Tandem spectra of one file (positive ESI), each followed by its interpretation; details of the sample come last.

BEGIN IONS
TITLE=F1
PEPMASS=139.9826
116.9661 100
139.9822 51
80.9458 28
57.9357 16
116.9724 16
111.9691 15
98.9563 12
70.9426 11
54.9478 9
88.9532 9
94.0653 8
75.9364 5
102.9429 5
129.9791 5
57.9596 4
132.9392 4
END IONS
Reads as inorganic or metal-containing ion. Observed at 992 s.

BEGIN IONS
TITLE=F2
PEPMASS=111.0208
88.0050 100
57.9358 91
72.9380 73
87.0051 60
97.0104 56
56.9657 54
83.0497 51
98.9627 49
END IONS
Reads as inorganic or metal-containing ion. A better scan would help confirm this. Observed at 985 s.

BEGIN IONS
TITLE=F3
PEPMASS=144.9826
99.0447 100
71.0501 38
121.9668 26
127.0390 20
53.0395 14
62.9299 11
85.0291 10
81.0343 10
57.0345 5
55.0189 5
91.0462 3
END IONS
Reads as inorganic or metal-containing ion. A better scan would help confirm this. Observed at 989 s.

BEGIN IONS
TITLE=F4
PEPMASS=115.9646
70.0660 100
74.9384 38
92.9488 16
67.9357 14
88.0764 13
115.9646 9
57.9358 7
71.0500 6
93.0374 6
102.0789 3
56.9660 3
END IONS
Likely nickel adduct ion: NiC2H4NO+. A better scan would help confirm this. Observed at 985 s.

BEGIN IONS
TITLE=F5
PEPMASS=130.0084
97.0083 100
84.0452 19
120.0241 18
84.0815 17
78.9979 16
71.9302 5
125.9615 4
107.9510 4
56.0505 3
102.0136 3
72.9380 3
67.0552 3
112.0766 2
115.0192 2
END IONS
Likely aluminium adduct ion: AlC3H5NO3+. Observed at 988 s.

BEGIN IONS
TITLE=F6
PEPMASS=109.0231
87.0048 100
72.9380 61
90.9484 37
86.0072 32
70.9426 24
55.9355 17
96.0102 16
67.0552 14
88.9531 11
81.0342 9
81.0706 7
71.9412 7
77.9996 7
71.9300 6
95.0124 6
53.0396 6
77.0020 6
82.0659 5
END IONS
Unknown. Observed at 987 s.

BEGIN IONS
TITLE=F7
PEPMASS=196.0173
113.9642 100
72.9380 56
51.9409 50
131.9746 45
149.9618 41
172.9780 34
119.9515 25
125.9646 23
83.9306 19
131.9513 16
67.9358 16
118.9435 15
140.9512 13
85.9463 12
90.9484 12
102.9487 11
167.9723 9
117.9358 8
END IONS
Reads as inorganic or metal-containing ion. Observed at 992 s.

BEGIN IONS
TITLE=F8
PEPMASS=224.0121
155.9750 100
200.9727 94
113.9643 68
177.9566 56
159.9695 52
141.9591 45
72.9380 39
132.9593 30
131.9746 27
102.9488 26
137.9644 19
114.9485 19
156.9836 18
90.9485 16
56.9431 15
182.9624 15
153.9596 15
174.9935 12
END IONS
Reads as inorganic or metal-containing ion. Observed at 993 s.

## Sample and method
Species: Mus musculus
MS platform: Q Exactive
Preparation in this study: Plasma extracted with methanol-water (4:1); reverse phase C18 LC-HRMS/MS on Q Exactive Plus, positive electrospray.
Run details: treatment: prebiotic; health: healthy; strain: C57Bl/6j; extract: methanol-water (4:1); material: blood plasma; method: C18 positive, Q Exactive Plus
Title: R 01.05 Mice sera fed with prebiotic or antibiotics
